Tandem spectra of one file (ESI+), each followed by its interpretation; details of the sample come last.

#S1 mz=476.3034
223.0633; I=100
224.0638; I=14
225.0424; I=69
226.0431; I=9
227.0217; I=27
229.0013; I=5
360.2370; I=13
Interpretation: Likely siloxane background ion. Eluted at 13.9 min.

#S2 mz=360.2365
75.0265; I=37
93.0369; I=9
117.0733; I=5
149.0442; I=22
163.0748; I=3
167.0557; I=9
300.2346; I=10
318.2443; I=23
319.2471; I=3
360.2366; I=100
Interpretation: Likely siloxane background ion. Eluted at 13.9 min.

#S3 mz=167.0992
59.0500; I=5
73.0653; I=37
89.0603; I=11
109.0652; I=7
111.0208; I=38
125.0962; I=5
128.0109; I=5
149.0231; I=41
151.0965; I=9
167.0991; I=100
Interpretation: No confident formula. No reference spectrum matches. Eluted at 13.9 min.

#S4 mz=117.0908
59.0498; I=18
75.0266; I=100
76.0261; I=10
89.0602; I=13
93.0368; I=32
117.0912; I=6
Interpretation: Composition C6H13O2+; not identified further. A better scan would help confirm this. Much of the strong signal is not assigned to this ion. Eluted at 13.8 min.

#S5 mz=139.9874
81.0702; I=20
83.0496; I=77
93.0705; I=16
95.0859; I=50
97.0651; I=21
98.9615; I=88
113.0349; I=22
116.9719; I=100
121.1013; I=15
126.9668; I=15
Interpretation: Likely inorganic or metal-containing ion. A better scan would help confirm this. Eluted at 14.0 min.

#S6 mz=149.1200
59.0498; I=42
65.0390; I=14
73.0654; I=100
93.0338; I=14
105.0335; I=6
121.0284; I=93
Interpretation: No confident formula. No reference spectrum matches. Eluted at 13.9 min.

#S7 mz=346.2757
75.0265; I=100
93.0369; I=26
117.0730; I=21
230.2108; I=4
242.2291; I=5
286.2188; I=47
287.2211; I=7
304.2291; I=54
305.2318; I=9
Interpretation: Mass differences fit C3H6 to 304.2291. Formula candidates: C19H40NO2S+ (score 0.10, explains 80%). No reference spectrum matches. Eluted at 14.0 min.

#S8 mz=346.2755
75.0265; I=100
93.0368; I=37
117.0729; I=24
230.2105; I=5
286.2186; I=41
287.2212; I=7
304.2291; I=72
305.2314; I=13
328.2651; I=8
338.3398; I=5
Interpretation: Mass differences fit C3H6 to 304.2291. Formula candidates: C19H40NO2S+ (score 0.10, explains 76%). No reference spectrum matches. Eluted at 13.6 min.

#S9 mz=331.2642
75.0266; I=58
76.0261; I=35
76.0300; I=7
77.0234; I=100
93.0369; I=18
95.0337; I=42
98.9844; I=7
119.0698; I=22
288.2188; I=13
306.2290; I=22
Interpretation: Low-mass fragments fit 119.0698 C5H11O3+, 77.0234 C2H5O3+. No confident formula. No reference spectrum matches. Eluted at 13.7 min.

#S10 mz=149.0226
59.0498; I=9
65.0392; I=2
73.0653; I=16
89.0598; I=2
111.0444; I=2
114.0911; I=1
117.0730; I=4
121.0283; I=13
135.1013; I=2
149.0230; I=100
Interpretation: Composition C8H5O3+; not identified further. Eluted at 13.9 min.

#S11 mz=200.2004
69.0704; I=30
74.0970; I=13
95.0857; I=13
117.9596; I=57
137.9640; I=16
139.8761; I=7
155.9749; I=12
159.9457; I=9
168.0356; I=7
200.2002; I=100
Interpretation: Likely inorganic or metal-containing ion. Eluted at 14.1 min.

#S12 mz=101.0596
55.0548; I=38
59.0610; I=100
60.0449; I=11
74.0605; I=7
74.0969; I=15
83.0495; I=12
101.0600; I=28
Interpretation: Composition C5H9O2+; not identified further. Much of the strong signal is not assigned to this ion. Eluted at 13.9 min.

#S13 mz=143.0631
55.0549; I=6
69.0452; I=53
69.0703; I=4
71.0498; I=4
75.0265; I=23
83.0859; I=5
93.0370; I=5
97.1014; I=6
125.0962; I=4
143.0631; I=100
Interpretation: C6H11N2S+; most likely C6H10N2S as [M+H]+. No structure assigned. A better scan would help confirm this. Eluted at 13.8 min.
Assigned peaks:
- 55.0549 C4H7+ (loss of C2H4N2S)
- 69.0452 C3H5N2+ (loss of C3H6S)
- 69.0703 C5H9+ (loss of CH2N2S)
- 75.0265 C3H7S+ (loss of C3H4N2)
- 83.0859 C6H11+ (loss of N2S)
- 143.0631 C6H11N2S+ precursor
Structure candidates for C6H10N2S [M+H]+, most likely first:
- 0.39 3-imidazol-1-ylpropane-1-thiol, SCCCn1ccnc1
- 0.61 not listed

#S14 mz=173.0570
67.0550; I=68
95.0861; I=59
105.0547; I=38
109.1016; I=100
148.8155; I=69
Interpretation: Composition C6H14KO3+; not identified further. Another ion of the same compound would help confirm this. Eluted at 14.0 min.

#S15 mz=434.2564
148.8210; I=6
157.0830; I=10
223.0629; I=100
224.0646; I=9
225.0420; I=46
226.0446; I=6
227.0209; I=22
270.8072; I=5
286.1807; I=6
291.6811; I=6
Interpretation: Likely siloxane background ion. Eluted at 13.7 min.

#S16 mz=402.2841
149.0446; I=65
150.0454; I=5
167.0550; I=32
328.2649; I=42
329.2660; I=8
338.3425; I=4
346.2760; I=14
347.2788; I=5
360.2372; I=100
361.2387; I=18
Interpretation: Likely siloxane background ion. Eluted at 14.0 min.

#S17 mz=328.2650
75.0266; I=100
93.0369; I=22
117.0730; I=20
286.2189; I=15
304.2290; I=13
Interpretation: Mass differences fit C3H6 to 286.2189. Formula candidates: C19H38NOS+ (score 0.39, explains 71%). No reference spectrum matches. Eluted at 14.0 min.

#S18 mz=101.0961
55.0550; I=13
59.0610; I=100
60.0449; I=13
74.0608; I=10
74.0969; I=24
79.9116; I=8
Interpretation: Ion formula probably C6H13O+. A better scan would help confirm this. Much of the strong signal is not assigned to this ion. Eluted at 13.7 min.

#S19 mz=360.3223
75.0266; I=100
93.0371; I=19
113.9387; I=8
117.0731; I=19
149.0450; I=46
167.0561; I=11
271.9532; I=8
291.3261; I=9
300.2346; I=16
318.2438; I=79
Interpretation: Composition C22H43NNaO+; not identified further. Another ion of the same compound would help confirm this. Much of the strong signal is not assigned to this ion. Eluted at 13.6 min.

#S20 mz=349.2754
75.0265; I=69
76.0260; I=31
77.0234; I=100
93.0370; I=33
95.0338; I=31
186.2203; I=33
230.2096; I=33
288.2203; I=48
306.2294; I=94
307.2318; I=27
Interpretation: Low-mass fragments fit 77.0234 C2H5O3+. No confident formula. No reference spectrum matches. Eluted at 13.8 min.

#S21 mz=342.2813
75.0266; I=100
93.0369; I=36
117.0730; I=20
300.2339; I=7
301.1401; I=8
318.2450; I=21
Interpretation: Formula candidates: C20H40NOS+ (score 0.46, explains 68%). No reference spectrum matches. Eluted at 13.9 min.

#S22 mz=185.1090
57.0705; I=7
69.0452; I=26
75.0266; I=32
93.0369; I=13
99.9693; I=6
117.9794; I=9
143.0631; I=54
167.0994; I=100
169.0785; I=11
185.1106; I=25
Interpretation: Mass differences fit H2O to 167.0994, C3H6 to 143.0631. Low-mass fragments fit 57.0705 C4H9+. No confident formula. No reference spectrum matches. Eluted at 14.0 min.

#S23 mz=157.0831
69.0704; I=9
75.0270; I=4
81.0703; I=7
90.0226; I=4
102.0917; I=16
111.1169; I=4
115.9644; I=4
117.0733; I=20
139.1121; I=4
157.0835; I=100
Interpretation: Composition C6H14NaO3+; not identified further. Another ion of the same compound would help confirm this. Eluted at 13.8 min.

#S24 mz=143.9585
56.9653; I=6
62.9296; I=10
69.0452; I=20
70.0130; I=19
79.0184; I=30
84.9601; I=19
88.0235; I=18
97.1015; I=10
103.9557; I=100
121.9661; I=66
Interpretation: Likely inorganic or metal-containing ion. A better scan would help confirm this. Eluted at 14.1 min.

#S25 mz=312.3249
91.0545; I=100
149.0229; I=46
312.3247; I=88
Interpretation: Ion formula probably C20H42NO+. A better scan would help confirm this. Eluted at 13.6 min.

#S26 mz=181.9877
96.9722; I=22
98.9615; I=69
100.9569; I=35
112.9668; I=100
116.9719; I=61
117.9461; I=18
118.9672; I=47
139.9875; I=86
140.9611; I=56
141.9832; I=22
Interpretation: Likely inorganic or metal-containing ion. Eluted at 14.2 min.

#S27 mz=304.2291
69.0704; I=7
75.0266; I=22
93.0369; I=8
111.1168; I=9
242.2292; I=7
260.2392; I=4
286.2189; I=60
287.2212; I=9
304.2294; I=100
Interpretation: Mass differences fit H2O to 286.2189. Low-mass fragments fit 111.1168 C8H15+, 69.0704 C5H9+. Formula candidates: C16H34NO2S+ (score 0.39, explains 81%). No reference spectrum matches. Eluted at 14.1 min.

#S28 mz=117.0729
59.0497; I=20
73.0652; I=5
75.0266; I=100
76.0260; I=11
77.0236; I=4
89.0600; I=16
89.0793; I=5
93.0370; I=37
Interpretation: Composition C6H13S+; not identified further. A better scan would help confirm this. Eluted at 13.8 min.
Assigned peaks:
- 75.0266 C3H7S+ (loss of C3H6)

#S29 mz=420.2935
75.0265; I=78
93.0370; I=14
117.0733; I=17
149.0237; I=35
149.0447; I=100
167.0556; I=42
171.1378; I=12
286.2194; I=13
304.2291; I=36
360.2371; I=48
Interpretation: Formula candidates: C22H46NO2S2+ (score 0.30, explains 70%). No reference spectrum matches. Eluted at 13.6 min.

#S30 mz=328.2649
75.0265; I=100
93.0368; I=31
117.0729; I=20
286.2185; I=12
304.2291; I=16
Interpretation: Mass differences fit C3H6 to 286.2185. Formula candidates: C19H38NOS+ (score 0.27, explains 71%). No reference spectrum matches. Eluted at 13.6 min.

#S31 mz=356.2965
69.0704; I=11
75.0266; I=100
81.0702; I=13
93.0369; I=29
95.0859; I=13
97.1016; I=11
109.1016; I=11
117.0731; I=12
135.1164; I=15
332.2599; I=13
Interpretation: Ion formula probably C21H42NOS+. A better scan would help confirm this. Eluted at 13.6 min.
Assigned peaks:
- 69.0704 C5H9+
- 75.0266 C3H7S+
- 81.0702 C6H9+
- 93.0369 C3H9OS+
- 95.0859 C7H11+
- 97.1016 C7H13+
- 109.1016 C8H13+
- 117.0731 C6H13S+
- 135.1164 C10H15+
Structure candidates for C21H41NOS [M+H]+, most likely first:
- 0.30 N-(2-methylsulfanylethyl)octadec-9-enamide, CCCCCCCCC=CCCCCCCCC(=O)NCCSC
- 0.70 not listed

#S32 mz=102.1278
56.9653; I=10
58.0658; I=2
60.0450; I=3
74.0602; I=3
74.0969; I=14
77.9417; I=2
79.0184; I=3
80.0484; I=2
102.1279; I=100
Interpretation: Composition C6H16N+; not identified further. A better scan would help confirm this. Eluted at 14.1 min.

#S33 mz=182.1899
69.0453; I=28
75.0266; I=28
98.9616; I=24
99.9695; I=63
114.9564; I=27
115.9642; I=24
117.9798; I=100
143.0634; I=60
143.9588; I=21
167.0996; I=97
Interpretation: Ion formula probably C12H24N+. Much of the strong signal is not assigned to this ion. Eluted at 14.1 min.

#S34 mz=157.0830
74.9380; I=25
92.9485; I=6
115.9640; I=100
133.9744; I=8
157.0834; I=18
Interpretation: Composition C6H14NaO3+; not identified further. Another ion of the same compound would help confirm this. Much of the strong signal is not assigned to this ion. Eluted at 14.1 min.

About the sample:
Organisms in the study include: Bacteria, Fungi
Mass spectrometer: Q Exactive Plus
Sample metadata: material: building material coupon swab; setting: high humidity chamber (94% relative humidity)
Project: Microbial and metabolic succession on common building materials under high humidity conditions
Tags: metabolomics, built environment
MassIVE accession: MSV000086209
